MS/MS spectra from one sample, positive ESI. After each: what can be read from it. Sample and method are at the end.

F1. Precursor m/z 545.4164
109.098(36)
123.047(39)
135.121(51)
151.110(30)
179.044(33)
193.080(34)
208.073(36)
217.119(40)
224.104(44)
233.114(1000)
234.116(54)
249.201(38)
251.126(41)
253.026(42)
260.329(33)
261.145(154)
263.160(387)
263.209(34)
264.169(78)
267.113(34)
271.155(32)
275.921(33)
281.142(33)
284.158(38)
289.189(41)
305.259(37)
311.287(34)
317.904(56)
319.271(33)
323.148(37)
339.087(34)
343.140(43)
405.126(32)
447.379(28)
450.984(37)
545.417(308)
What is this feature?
Tentative composition C34H57O5+. This scan alone may not settle the call. Much of the strong signal is not assigned to this ion. Eluted at 9.1 min.

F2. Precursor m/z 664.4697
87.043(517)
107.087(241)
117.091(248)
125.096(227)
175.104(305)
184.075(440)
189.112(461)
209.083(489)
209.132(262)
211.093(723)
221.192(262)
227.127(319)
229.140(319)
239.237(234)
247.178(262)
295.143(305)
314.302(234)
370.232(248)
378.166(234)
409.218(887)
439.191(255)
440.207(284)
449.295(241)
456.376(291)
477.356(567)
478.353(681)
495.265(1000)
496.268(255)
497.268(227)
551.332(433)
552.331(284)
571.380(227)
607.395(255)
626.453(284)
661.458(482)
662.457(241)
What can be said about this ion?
Small ions: 117.091 C6H13O2+, 107.087 C8H11+, 87.043 C4H7O2+. Formula: undetermined. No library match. Eluted at 8.2 min.

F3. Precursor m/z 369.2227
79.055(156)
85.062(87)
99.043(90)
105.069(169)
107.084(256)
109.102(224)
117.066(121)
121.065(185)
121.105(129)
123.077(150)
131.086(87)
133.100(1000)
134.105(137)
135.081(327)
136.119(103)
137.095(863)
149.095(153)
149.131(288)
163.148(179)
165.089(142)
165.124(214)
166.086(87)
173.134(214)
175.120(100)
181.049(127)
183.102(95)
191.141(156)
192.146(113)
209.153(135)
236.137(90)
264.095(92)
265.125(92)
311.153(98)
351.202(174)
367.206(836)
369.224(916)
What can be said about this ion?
Small ions: 163.148 C12H19+, 135.081 C9H11O+, 133.100 C10H13+, 131.086 C10H11+, 109.102 C8H13+, 105.069 C8H9+, 79.055 C6H7+. Formula: undetermined. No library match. Eluted at 3.0 min.

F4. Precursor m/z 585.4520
95.084(124)
97.065(72) = C6H9O+
117.090(119) = C6H13O2+
123.038(84)
123.080(84) = C8H11O+
123.116(79) = C9H15+
135.047(79)
135.114(79)
140.900(72)
159.114(72)
161.125(77)
173.025(103)
181.086(84) = C10H13O3+
184.890(77)
189.161(86)
211.092(77)
221.151(77)
225.104(98)
235.160(84)
240.859(91)
267.119(79)
283.152(72) = C15H23O5+
312.173(72)
330.208(98)
337.168(86)
341.346(82)
349.183(93)
350.196(100)
359.960(84)
389.250(75)
411.364(1000) = C29H47O+ (loss of C8H14O4)
412.366(98)
438.282(77)
499.247(75)
583.299(119)
583.458(75)
Which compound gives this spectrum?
Tentative composition C37H61O5+. (p = 0.76). Eluted at 8.9 min.

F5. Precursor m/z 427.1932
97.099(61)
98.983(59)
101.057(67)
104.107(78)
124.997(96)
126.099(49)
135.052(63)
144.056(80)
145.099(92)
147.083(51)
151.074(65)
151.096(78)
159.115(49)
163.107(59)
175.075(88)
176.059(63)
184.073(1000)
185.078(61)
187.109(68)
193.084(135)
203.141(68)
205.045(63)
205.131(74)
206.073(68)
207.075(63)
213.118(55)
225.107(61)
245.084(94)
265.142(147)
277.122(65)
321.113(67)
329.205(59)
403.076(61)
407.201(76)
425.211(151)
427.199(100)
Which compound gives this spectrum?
Precursor loses C6H10O5 to 265.142. Small ions: 163.107 C6H15N2O3+, 104.107 C5H14NO+. Formula: undetermined. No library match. Eluted at 2.5 min.

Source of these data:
Species: Homo sapiens
MS platform: maXis
Preparation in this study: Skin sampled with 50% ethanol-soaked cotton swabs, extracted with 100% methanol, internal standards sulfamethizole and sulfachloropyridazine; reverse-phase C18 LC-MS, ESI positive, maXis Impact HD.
Time: clinic visit
Treatment: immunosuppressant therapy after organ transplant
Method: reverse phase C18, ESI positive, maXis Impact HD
Extract: methanol 100%
Side: Right
Clinical group: transplant recipients, chronic illness
Material: face skin swab
Data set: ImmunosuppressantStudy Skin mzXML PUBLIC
